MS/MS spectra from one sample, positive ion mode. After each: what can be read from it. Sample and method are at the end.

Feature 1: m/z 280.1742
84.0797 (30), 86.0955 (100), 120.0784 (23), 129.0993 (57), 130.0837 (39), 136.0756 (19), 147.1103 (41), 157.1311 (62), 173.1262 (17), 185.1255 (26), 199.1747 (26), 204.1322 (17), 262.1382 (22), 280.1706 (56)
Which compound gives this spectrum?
By mass alone: 86.0955 C5H12N+, 84.0797 C5H10N+. Commonly read as 86.0955 (leucine or isoleucine immonium), 84.0797 (lysine or pipecolate immonium), though other structures fit. No formula scored well. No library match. RT = 119 s

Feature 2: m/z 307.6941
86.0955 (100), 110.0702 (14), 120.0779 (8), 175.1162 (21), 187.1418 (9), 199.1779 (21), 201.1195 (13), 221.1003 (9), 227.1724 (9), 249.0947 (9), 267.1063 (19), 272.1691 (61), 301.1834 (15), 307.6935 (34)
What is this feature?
By mass alone: 86.0955 C5H12N+. Commonly read as 86.0955 (leucine or isoleucine immonium), though other structures fit. No formula scored well. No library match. RT = 122 s

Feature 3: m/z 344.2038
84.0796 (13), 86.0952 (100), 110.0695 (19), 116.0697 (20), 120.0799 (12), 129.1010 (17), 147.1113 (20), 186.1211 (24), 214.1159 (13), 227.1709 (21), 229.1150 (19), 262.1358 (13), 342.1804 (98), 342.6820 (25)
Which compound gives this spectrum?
By mass alone: 147.1113 C6H15N2O2+, 116.0697 C5H10NO2+, 86.0952 C5H12N+, 84.0796 C5H10N+. Commonly read as 86.0952 (leucine or isoleucine immonium), though other structures fit. No formula scored well. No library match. RT = 122 s

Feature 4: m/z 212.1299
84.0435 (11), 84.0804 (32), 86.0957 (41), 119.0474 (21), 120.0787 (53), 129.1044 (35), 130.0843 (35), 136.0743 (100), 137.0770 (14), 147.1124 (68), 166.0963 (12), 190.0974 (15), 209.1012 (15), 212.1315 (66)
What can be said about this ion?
By mass alone: 84.0804 C5H10N+. Commonly read as 84.0804 (lysine or pipecolate immonium), though other structures fit. No formula scored well. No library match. RT = 97 s

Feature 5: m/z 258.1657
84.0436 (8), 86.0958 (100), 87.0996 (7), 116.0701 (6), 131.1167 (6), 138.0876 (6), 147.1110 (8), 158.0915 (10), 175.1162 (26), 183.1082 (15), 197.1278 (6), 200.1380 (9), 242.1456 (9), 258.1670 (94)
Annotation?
By mass alone: 86.0958 C5H12N+. Commonly read as 86.0958 (leucine or isoleucine immonium), though other structures fit. No formula scored well. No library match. RT = 109 s

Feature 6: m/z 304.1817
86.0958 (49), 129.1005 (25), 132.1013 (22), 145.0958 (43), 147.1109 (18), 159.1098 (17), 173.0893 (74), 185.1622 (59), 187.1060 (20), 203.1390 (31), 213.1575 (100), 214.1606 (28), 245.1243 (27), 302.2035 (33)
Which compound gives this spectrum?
By mass alone: 147.1109 C6H15N2O2+, 145.0958 C6H13N2O2+, 86.0958 C5H12N+. Commonly read as 86.0958 (leucine or isoleucine immonium), though other structures fit. No formula scored well. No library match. RT = 114 s

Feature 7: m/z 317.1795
86.0957 (100, C5H12N+), 116.0687 (47), 158.0915 (49, C6H12N3O2+), 159.0733 (34), 173.1246 (45), 186.0850 (39), 187.0686 (55), 201.1217 (45, C9H17N2O3+), 203.1015 (62, C8H15N2O4+), 211.1418 (33), 231.1153 (32), 315.1770 (43), 315.6736 (41), 317.1801 (50, C13H25N4O5+ precursor)
Identity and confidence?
Ion C13H25N4O5+, likely [M+H]+ of C13H24N4O5; structure open. A better scan would help confirm this. RT = 109 s

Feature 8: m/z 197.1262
84.0812 (17, C5H10N+), 86.0985 (5), 110.0742 (5), 120.0794 (100, C8H10N+), 121.0825 (7), 129.1006 (13, C6H13N2O+), 130.0836 (26), 132.9563 (11), 147.1119 (33, C6H15N2O2+), 150.9663 (7), 155.9719 (29), 172.1190 (9), 173.9828 (37), 197.1266 (66, C10H17N2O2+ precursor)
Identity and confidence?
Ion formula probably C10H17N2O2+. A better scan would help confirm this. RT = 101 s

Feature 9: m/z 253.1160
86.0956 (28, C5H12N+), 104.0500 (4, C7H6N+), 110.0718 (4), 120.0794 (52, C8H10N+), 129.1017 (7, C6H13N2O+), 130.0843 (6), 136.0747 (6, C8H10NO+), 147.1108 (10), 166.0831 (89), 167.0871 (6), 175.1165 (7), 207.1124 (17, C11H15N2O2+), 235.1057 (11, C12H15N2O3+), 253.1163 (100, C12H17N2O4+ precursor)
What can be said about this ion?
[M+H]+ of C12H16N2O4; probably Ser-phe, NC(CO)C(=O)NC(Cc1ccccc1)C(=O)O or a near isomer. RT = 107 s.
Structure candidates for C12H16N2O4 [M+H]+, most likely first: Ser-phe, NC(CO)C(=O)NC(Cc1ccccc1)C(=O)O: 0.73; other: 0.27

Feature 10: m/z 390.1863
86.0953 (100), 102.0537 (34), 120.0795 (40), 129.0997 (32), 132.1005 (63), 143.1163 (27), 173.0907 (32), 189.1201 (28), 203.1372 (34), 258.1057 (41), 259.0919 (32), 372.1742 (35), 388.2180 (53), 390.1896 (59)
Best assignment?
Precursor loses H2O to 372.1742. By mass alone: 102.0537 C4H8NO2+, 86.0953 C5H12N+. Commonly read as 86.0953 (leucine or isoleucine immonium), though other structures fit. No formula scored well. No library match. RT = 119 s

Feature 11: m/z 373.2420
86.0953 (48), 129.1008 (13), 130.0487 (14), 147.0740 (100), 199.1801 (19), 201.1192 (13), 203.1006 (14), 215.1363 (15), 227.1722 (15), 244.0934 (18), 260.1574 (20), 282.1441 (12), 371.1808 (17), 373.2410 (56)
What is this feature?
Ion formula probably C17H33N4O5+. The call may need more than this one scan. RT = 117 s

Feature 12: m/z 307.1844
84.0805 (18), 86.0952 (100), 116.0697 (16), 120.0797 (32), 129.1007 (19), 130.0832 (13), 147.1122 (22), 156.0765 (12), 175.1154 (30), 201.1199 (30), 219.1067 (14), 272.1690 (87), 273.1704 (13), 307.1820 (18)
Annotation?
By mass alone: 116.0697 C5H10NO2+, 86.0952 C5H12N+, 84.0805 C5H10N+. Commonly read as 86.0952 (leucine or isoleucine immonium), 84.0805 (lysine or pipecolate immonium), though other structures fit. No formula scored well. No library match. RT = 120 s

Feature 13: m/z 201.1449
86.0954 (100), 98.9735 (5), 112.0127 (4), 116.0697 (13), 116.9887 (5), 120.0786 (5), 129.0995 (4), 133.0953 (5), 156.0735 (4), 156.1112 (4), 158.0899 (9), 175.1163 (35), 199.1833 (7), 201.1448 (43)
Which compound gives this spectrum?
No formula scored well. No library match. RT = 107 s

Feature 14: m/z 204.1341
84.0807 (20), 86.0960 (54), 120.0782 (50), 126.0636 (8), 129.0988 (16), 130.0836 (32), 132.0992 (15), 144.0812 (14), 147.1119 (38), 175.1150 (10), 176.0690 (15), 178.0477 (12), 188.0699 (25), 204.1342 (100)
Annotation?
Ion C8H18N3O3+, likely [M+H]+ of C8H17N3O3; structure open. RT = 118 s

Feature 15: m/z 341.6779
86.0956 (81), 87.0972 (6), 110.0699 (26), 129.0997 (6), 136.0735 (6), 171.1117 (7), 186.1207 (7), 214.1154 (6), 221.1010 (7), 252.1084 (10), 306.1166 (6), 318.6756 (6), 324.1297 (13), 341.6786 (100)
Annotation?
By mass alone: 86.0956 C5H12N+. Commonly read as 86.0956 (leucine or isoleucine immonium), though other structures fit. No formula scored well. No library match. RT = 122 s

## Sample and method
Source: Mus musculus
MS platform: maXis
Preparation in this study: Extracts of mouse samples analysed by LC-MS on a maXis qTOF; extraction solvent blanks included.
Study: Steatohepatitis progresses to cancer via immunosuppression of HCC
